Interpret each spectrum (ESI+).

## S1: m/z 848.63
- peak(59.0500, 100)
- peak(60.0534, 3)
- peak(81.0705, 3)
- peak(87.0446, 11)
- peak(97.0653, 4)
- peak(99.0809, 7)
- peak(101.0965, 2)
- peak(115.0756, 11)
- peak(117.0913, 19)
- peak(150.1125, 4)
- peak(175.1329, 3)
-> Fragments with one fitting formula: 117.0913 C6H13O2+, 115.0756 C6H11O2+, 99.0809 C6H11O+, 87.0446 C4H7O2+, 59.0500 C3H7O+. Elutes at 5010 s.

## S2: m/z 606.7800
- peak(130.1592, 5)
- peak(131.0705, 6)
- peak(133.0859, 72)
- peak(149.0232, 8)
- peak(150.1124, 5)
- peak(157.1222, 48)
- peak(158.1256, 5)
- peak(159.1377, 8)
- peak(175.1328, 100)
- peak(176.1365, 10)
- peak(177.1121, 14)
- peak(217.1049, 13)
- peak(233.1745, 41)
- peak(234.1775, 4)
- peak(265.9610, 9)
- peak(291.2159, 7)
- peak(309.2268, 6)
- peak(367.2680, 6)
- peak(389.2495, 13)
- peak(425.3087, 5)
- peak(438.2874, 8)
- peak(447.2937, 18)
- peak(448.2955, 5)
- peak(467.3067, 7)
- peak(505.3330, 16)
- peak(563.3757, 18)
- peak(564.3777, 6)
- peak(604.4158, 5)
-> Fragments with one fitting formula: 131.0705 C6H11O3+, 130.1592 C8H20N+. Elutes at 5010 s.

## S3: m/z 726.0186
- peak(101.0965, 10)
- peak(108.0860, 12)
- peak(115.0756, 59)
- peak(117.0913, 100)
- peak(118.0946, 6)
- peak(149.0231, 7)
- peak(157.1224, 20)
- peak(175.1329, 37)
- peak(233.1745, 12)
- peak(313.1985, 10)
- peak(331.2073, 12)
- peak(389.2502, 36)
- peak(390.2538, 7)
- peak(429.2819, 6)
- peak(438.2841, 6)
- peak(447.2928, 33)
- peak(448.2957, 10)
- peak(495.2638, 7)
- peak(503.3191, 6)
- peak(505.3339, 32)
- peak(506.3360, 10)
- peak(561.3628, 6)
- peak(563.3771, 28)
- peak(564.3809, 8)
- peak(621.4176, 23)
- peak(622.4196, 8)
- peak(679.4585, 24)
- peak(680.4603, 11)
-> Fragments with one fitting formula: 117.0913 C6H13O2+, 115.0756 C6H11O2+, 101.0965 C6H13O+. Elutes at 5011 s.

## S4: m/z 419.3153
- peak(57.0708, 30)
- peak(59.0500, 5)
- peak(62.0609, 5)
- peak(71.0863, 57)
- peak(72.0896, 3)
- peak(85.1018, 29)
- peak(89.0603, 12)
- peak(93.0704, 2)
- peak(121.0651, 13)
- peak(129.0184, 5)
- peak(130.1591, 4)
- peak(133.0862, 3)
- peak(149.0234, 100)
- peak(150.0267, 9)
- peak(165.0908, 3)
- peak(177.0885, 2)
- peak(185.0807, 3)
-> Fragments with one fitting formula: 121.0651 C8H9O+, 89.0603 C4H9O2+, 85.1018 C6H13+, 71.0863 C5H11+, 62.0609 C2H8NO+, 59.0500 C3H7O+. Elutes at 5012 s.

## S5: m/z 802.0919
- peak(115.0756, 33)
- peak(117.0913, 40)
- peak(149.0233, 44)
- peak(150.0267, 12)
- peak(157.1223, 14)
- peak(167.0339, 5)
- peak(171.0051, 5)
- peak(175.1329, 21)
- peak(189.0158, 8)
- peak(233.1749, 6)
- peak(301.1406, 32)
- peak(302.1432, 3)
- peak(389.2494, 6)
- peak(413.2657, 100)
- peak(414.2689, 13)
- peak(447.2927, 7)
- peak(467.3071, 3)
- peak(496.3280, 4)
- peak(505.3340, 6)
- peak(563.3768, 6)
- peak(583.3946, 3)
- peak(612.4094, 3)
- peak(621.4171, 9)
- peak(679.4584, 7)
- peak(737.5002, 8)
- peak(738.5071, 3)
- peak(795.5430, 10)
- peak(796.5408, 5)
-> Fragments with one fitting formula: 117.0913 C6H13O2+, 115.0756 C6H11O2+. Elutes at 5012 s.

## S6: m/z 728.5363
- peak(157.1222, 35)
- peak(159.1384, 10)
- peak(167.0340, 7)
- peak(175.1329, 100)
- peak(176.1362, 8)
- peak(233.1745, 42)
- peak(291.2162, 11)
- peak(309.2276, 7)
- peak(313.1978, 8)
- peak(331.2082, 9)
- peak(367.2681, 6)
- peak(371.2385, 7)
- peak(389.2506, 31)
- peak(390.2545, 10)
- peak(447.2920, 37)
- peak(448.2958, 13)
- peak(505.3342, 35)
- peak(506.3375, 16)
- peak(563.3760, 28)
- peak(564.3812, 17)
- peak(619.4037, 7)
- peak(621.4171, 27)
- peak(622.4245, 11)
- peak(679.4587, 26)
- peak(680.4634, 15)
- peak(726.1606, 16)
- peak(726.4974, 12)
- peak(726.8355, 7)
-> Fragments with one fitting formula: 159.1384 C9H19O2+. Elutes at 5018 s.

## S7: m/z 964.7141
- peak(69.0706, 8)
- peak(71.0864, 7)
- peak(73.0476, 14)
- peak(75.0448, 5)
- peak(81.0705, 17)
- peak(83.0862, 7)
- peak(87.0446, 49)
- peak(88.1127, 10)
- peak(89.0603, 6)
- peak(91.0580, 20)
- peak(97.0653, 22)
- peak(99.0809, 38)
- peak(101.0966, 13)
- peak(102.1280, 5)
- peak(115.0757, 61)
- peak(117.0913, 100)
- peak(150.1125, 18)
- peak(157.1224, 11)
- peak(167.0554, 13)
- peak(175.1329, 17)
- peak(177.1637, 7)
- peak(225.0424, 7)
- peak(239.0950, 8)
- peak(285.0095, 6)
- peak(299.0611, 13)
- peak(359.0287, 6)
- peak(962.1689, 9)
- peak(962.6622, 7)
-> Fragments with one fitting formula: 117.0913 C6H13O2+, 115.0757 C6H11O2+, 101.0966 C6H13O+, 99.0809 C6H11O+, 97.0653 C6H9O+, 89.0603 C4H9O2+, 88.1127 C5H14N+, 87.0446 C4H7O2+, 83.0862 C6H11+, 81.0705 C6H9+, 75.0448 C3H7O2+, 71.0864 C5H11+, 69.0706 C5H9+. Elutes at 5018 s.

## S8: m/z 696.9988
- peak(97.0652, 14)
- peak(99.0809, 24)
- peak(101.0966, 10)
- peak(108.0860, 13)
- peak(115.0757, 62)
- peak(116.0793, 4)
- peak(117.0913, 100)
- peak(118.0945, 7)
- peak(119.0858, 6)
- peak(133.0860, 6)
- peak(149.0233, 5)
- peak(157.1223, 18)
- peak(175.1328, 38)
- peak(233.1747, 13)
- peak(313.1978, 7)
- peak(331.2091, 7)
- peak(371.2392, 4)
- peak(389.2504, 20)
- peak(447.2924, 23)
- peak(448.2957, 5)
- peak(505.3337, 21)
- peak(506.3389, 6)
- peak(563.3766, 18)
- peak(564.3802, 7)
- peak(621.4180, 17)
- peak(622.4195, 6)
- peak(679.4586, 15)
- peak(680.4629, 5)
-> Fragments with one fitting formula: 119.0858 C9H11+, 117.0913 C6H13O2+, 115.0757 C6H11O2+, 101.0966 C6H13O+, 99.0809 C6H11O+, 97.0652 C6H9O+. Elutes at 5020 s.

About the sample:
Organism: Theonella swinhoei
MS platform: Q Exactive
Material: whole sponge
Strain: yellow chemotype
Dataset: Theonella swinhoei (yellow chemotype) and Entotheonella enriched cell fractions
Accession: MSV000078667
